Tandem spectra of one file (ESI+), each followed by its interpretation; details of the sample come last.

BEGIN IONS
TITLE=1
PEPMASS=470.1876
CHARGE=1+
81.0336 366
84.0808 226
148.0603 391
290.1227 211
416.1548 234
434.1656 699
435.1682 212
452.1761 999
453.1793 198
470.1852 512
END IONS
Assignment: Losses from the precursor: H2O to 452.1761, 2 H2O to 434.1656, 3 H2O to 416.1548, C6H12O6 to 290.1227. Small ions: 84.0808 C5H10N+. Commonly read as 84.0808 (lysine or pipecolate immonium), though other structures fit. No confident formula. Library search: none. Elutes at 0.3 min.

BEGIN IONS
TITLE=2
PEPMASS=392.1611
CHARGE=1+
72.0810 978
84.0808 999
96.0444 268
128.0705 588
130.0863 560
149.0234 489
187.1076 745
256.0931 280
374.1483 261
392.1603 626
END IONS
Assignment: Small ions: 84.0808 C5H10N+, 72.0810 C4H10N+. Commonly read as 84.0808 (lysine or pipecolate immonium), though other structures fit. Formula candidates: C22H22N3O4+ (score 0.50, explains 87%); C19H26N3O4S+ (score 0.21, explains 96%). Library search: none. Elutes at 0.3 min.

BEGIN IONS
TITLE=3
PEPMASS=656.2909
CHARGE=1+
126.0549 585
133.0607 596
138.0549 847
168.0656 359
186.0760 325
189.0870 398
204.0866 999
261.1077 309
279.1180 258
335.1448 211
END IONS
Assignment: No confident formula. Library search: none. Elutes at 0.3 min.

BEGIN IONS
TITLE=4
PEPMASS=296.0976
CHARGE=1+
84.0809 999 C5H10N+
111.0440 332 C6H7O2+ (loss of C4H11NO7)
130.0863 469 C6H12NO2+ (loss of C4H6O7)
137.0458 316
138.0551 316 C7H8NO2+ (loss of C3H10O7)
139.0585 236
152.0567 580
154.0862 349 C8H12NO2+ (loss of C2H6O7)
167.0814 310
296.0935 375
END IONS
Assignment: Ion C10H18NO9+, likely [M+H]+ of C10H17NO9; structure open. Class: Carboxylic acids and derivatives. A better scan would help confirm this. Estimated probability 0.92. Elutes at 0.4 min.
Possible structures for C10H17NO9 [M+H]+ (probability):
0.10 O=C(O)CC(NCC1(O)OC(CO)C(O)C1O)C(=O)O
0.05 O=C(O)CC(NCC(=O)C(O)C(O)C(O)CO)C(=O)O
0.85 none of these

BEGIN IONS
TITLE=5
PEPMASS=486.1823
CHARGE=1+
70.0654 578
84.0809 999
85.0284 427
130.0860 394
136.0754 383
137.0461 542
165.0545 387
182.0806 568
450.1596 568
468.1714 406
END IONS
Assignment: Losses from the precursor: H2O to 468.1714, 2 H2O to 450.1596. Formula candidates: C18H32NO14+ (score 0.88, explains 92%). The first would be C18H31NO14 as [M+H]+. Under C18H32NO14+: fragment formulas: 468.1714 C18H30NO13+, 450.1596 C18H28NO12+, 182.0806 C9H12NO3+, 165.0545 C9H9O3+, 136.0754 C8H10NO+, 130.0860 C6H12NO2+, 85.0284 C4H5O2+, 84.0809 C5H10N+, 70.0654 C4H8N+. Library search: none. Elutes at 0.4 min.

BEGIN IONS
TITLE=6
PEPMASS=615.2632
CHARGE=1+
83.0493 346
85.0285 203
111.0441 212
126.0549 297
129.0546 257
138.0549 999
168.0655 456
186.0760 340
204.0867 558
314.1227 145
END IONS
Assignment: Small ions: 85.0285 C4H5O2+. No confident formula. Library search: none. Elutes at 0.4 min.

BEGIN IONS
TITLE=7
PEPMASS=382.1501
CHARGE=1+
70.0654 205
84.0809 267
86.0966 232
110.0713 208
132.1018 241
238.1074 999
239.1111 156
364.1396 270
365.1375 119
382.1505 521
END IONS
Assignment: Losses from the precursor: H2O to 364.1396. Small ions: 86.0966 C5H12N+, 84.0809 C5H10N+, 70.0654 C4H8N+. Commonly read as 86.0966 (leucine or isoleucine immonium), 84.0809 (lysine or pipecolate immonium), 70.0654 (proline immonium), though other structures fit. No confident formula. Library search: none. Elutes at 0.4 min.

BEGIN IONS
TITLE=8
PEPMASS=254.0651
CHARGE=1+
84.0809 188
118.0651 345 C8H8N+ (loss of C3H4O6)
120.0807 128 C8H10N+ (loss of C3H2O6)
137.0458 214
161.0710 277
162.0550 135 C9H8NO2+ (loss of C2H4O4)
172.0393 173 C10H6NO2+ (loss of CH6O4)
207.0764 273
208.0605 942 C10H10NO4+ (loss of CH2O2)
254.0657 999 C11H12NO6+ (precursor)
END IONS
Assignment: Ion C11H12NO6+, likely [M+H]+ of C11H11NO6; structure open. Estimated probability 0.88. Elutes at 0.5 min.

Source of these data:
Sample origin: Mus musculus
Instrument: Q Exactive
Study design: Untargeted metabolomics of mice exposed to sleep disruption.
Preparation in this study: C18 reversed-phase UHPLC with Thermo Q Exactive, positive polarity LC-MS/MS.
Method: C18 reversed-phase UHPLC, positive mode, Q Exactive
Strain: C57BL/6N
Treatment: sleep disruption (group not specified)
Study: ONR MouseStudy
Accession: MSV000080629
